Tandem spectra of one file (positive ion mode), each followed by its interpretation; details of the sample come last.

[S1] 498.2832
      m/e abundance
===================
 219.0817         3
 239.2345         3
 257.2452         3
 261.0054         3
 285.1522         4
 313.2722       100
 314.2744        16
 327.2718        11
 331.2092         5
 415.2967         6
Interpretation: Best ion formula, uncertain: C22H45NO9P+. (p = 0.83). RT = 380 s.
Peak formulas, by exact mass: 313.2722 C19H37O3+ loss of C3H8NO6P

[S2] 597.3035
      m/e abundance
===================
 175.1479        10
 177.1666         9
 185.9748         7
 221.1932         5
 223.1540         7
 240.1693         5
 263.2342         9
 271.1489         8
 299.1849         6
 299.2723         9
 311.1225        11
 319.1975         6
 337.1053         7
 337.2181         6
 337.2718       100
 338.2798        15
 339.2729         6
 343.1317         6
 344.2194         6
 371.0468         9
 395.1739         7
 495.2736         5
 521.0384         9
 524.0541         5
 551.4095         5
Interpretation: Tentatively the lipid LPI 18:2 (C27H49O12P, [M+H]+). (p = 0.64). RT = 354 s.
Peak formulas, by exact mass: 175.1479 C13H19+; 223.1540 C10H23O5+; 271.1489 C21H19+; 299.1849 C16H27O5+; 299.2723 C22H35+; 337.1053 C13H22O8P+; 337.2718 C21H37O3+; 495.2736 C23H44O9P+ loss of C4H6O3

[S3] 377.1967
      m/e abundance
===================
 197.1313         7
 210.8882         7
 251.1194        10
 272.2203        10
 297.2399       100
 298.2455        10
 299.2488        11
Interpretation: Tentatively 2-(2-dodecoxyethoxy)ethyl hydrogen sulfate, CCCCCCCCCCCCOCCOCCOS(=O)(=O)O or a related isomer (C16H34O6S, [M+Na]+). Likely class: Organic sulfuric acids and derivatives. (p = 0.65). RT = 381 s.
Peak formulas, by exact mass: 197.1313 C15H17+ loss of CH17NaO6S; 297.2399 C16H34NaO3+ loss of SO3
Possible structures for C16H34O6S [M+Na]+ (probability): 2-(2-dodecoxyethoxy)ethyl hydrogen sulfate, CCCCCCCCCCCCOCCOCCOS(=O)(=O)O, p=0.65; none of these, p=0.35

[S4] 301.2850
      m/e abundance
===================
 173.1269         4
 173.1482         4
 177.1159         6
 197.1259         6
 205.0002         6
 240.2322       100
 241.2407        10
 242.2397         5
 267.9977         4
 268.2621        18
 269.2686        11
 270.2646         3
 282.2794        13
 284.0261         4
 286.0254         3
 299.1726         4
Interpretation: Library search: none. Candidate ion formulas, none certain: C17H37N2O2+ 0.10. RT = 369 s

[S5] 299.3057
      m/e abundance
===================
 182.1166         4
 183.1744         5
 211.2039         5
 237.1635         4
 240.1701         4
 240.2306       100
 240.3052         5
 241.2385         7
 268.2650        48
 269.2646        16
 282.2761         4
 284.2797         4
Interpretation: The ion is C18H39N2O+. A better scan would help confirm this. RT = 367 s

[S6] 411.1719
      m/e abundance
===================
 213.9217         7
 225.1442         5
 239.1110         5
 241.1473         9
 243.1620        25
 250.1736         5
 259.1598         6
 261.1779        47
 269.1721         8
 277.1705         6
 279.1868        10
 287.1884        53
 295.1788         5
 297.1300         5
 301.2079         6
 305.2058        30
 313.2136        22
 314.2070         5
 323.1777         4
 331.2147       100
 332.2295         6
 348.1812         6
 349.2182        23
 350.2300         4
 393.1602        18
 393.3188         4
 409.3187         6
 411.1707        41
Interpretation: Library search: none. No confident formula. Precursor loses H2O to 393.1602, SO3 to 331.2147. RT = 380 s

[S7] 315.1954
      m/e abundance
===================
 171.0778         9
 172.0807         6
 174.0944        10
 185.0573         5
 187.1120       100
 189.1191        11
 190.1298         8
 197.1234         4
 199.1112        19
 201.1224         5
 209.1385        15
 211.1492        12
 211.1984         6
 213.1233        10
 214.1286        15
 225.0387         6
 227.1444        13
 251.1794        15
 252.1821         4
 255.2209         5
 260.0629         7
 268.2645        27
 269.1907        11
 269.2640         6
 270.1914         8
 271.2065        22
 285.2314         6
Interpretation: Tentatively CC(C)c1ccc2c(c1)C(=O)CC1C(C)(C(=O)O)CCCC21C or a related isomer (C20H26O3, [M+H]+). (p = 0.58). RT = 380 s.
Peak formulas, by exact mass: 187.1120 C13H15O+ loss of C7H12O2; 199.1112 C14H15O+ loss of C6H12O2; 251.1794 C19H23+ loss of CH2O2 + H2O; 269.1907 C19H25O+ loss of CH2O2; 271.2065 C19H27O+ loss of CO2
Possible structures for C20H26O3 [M+H]+ (probability): CC(C)c1ccc2c(c1)C(=O)CC1C(C)(C(=O)O)CCCC21C, p=0.43; CC(C)c1ccc2c(c1)C(=O)CC1C(C)(OC=O)CCCC21C, p=0.05; none of these, p=0.52

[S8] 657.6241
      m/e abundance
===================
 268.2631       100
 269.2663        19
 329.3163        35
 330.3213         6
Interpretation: Best ion formula, uncertain: C38H81N4O4+. (p = 0.82). RT = 361 s.
Peak formulas, by exact mass: 268.2631 C17H34NO+; 329.3163 C19H41N2O2+
Possible structures for C19H40N2O2 [2M+H]+ (probability): N,N-dimethyl-3-(tetradecanoylamino)propan-1-amine oxide, CCCCCCCCCCCCCC(=O)NCCC[N+](C)(C)[O-], p=0.30; none of these, p=0.70

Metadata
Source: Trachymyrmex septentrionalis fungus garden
Instrument: maXis
Method: C18 reversed phase, ESI, maXis Q-TOF
Extract: dichloromethane/methanol
Material: fungus garden
Project: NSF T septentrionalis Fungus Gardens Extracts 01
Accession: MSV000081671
